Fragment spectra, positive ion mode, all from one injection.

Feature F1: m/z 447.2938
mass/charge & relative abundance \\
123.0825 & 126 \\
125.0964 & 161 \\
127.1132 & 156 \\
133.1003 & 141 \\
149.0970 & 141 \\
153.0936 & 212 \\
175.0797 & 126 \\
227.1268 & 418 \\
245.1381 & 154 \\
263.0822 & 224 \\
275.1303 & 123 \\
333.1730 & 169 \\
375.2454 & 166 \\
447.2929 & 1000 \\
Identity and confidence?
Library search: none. Formula: undetermined. By mass alone: 149.0970 C10H13O+, 125.0964 C8H13O+. RT 4.0 min.

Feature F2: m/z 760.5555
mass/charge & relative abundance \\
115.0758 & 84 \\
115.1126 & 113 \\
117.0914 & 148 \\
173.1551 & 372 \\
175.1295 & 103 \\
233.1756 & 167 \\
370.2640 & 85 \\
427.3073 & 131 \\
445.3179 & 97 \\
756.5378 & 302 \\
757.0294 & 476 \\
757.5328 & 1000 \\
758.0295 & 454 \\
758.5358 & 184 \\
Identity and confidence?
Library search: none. Formula: undetermined. By mass alone: 117.0914 C6H13O2+, 115.1126 C7H15O+, 115.0758 C6H11O2+. RT 9.4 min.

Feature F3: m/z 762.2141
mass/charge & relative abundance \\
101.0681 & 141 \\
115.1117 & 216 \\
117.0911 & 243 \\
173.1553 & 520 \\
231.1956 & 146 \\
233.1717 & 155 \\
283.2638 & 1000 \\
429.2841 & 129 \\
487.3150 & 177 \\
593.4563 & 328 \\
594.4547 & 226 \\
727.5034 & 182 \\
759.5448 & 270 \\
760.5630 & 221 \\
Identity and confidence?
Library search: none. Formula: undetermined. RT 9.2 min.

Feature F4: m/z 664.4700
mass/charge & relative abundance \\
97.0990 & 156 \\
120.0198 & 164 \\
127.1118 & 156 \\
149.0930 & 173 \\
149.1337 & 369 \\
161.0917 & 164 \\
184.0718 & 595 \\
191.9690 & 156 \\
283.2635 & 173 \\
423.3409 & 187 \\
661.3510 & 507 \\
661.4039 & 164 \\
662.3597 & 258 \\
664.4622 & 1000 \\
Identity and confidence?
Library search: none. Formula: undetermined. By mass alone: 161.0917 C6H13N2O3+. RT 6.8 min.

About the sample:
Sample origin: Homo sapiens
Mass spectrometer: maXis
Study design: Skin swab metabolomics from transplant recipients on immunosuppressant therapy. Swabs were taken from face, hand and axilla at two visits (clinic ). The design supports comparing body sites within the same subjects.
Side: Right
Method: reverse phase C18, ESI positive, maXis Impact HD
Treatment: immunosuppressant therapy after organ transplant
Clinical group: transplant recipients, chronic illness
Extract: methanol 100%
Material: hand skin swab
Time: lab visit
Data set: ImmunosuppressantStudy Skin mzXML PUBLIC
